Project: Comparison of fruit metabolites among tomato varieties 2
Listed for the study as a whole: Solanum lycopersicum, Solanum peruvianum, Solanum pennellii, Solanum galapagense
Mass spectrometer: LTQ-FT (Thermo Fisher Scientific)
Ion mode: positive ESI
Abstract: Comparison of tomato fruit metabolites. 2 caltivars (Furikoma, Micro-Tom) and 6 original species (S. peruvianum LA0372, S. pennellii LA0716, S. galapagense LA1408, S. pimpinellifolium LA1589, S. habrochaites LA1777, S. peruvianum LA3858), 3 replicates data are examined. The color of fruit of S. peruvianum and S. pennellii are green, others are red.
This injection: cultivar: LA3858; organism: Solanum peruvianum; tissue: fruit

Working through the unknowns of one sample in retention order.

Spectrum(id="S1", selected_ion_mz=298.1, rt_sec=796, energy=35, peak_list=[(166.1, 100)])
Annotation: Tentative composition C11H16N5O5+. A better scan would help confirm this.

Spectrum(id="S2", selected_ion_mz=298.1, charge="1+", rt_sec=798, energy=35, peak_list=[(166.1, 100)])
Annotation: Tentative composition C11H16N5O5+. A better scan would help confirm this.

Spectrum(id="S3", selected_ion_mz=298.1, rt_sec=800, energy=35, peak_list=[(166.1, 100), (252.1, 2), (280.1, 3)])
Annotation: Tentative composition C11H16N5O5+. A better scan would help confirm this.

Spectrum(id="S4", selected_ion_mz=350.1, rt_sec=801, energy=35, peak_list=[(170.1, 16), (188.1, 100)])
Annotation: Ion C13H20NO8S+, likely [M+H]+ of C13H19NO8S; structure open. A better scan would help confirm this.

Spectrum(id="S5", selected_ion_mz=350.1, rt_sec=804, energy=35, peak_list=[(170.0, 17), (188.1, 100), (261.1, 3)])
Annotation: Ion C13H20NO8S+, likely [M+H]+ of C13H19NO8S; structure open. A better scan would help confirm this.

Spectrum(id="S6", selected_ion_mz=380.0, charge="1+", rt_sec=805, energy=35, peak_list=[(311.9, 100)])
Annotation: Likely inorganic or metal-containing ion. A better scan would help confirm this.

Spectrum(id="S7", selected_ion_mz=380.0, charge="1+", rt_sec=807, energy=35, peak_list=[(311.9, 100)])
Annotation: Likely inorganic or metal-containing ion. A better scan would help confirm this.

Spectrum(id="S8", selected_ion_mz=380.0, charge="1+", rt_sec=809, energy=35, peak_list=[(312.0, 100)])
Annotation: Likely inorganic or metal-containing ion. A better scan would help confirm this.

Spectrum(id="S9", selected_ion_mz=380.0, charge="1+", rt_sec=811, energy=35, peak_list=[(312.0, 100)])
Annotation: Likely inorganic or metal-containing ion. A better scan would help confirm this.

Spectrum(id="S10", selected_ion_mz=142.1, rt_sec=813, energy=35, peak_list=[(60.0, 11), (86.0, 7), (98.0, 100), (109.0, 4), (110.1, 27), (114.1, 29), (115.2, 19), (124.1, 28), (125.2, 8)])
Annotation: Tentative composition C6H12N3O+. A better scan would help confirm this.

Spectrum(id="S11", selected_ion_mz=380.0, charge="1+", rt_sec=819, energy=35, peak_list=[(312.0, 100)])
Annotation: Likely inorganic or metal-containing ion. A better scan would help confirm this.

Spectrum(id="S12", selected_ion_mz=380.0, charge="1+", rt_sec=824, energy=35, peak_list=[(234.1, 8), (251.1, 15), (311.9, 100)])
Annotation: Likely inorganic or metal-containing ion. A better scan would help confirm this.

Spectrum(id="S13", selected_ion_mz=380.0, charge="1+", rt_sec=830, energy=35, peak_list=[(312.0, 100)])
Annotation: Likely inorganic or metal-containing ion. A better scan would help confirm this.

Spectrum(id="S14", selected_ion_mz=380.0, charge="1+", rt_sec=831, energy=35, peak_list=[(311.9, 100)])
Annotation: Likely inorganic or metal-containing ion. A better scan would help confirm this.

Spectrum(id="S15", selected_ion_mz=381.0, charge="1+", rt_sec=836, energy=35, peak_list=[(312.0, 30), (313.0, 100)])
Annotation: Likely inorganic or metal-containing ion. A better scan would help confirm this.
